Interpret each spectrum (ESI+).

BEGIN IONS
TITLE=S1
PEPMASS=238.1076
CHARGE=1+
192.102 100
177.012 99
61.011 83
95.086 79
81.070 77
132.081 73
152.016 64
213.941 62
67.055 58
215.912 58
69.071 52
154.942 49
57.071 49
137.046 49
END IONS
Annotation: Composition C12H16NO4+; not identified further. A better scan would help confirm this. tR 57 s.

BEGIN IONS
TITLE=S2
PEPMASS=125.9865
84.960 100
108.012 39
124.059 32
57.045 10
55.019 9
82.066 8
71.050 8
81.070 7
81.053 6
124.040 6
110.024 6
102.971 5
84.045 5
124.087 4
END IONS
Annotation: No annotation. tR 57 s.

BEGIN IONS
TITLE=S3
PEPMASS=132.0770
90.055 100 C3H8NO2+ (CH2N2 lost)
132.077 57 C4H10N3O2+ precursor
86.097 51
84.045 8
91.059 4
122.019 4
87.056 4 C3H7N2O+ (CH3NO lost)
87.100 3
74.024 3
90.904 3
99.004 3
88.040 2
69.071 2
114.066 2
END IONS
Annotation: Likely Creatine, CN(CC(=O)O)C(=N)N (C4H9N3O2, [M+H]+). Class: Carboxylic acids and derivatives. tR 58 s.
Structure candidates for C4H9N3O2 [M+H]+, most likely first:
Creatine, CN(CC(=O)O)C(=N)N (0.87)
not listed (0.13)

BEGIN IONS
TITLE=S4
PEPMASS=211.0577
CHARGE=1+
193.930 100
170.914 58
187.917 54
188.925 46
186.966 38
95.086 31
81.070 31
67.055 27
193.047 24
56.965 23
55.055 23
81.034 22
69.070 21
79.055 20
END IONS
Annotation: Mass differences fit H2O to 193.047. By mass alone: 81.070 C6H9+, 81.034 C5H5O+, 79.055 C6H7+, 69.070 C5H9+, 67.055 C5H7+, 55.055 C4H7+. tR 59 s.

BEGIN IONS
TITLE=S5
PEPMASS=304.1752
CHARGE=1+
113.060 100 C6H9O2+
181.979 14
69.034 10 C4H5O+
86.097 9
199.991 8
102.092 8
70.066 7
91.055 7 C7H7+
137.046 7 C4H9O5+
84.081 7
246.087 6
142.948 6
114.063 6
279.954 6
END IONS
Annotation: Tentatively C=C(C)C(=O)OCCOCCOCCOC(=O)C(=C)C (C14H22O6, [M+NH4]+). tR 62 s.
Structure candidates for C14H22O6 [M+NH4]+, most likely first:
C=C(C)C(=O)OCCOCCOCCOC(=O)C(=C)C (0.67)
not listed (0.33)

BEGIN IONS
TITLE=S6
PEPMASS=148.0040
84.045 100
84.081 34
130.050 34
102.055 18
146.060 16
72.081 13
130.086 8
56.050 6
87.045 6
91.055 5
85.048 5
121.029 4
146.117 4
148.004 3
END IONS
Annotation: Ion formula probably C2H7NNaO3S+. This spectrum alone may not be enough to confirm it. Some main peaks are unassigned, so the spectrum may be mixed. tR 62 s.

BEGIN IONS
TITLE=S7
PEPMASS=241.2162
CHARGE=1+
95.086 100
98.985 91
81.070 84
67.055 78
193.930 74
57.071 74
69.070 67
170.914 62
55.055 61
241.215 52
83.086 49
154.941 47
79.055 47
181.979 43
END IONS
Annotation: By mass alone: 95.086 C7H11+, 83.086 C6H11+, 81.070 C6H9+, 69.070 C5H9+, 67.055 C5H7+, 57.071 C4H9+, 55.055 C4H7+. tR 62 s.

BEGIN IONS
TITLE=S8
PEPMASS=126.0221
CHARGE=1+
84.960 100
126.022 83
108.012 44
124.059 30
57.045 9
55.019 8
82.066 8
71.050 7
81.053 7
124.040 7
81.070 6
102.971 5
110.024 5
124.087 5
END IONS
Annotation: Composition C2H8NO3S+; not identified further. Some main peaks are unassigned, so the spectrum may be mixed. tR 63 s.

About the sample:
Species: Mus musculus
MS platform: Q Exactive
Treatment: vehicle
Method: C8 column, positive mode, Q Exactive
Latitude and longitude as deposited: 35.19 N, 97.44 W
Extract: methanol-water (1:1)
Material: heart slices
Study: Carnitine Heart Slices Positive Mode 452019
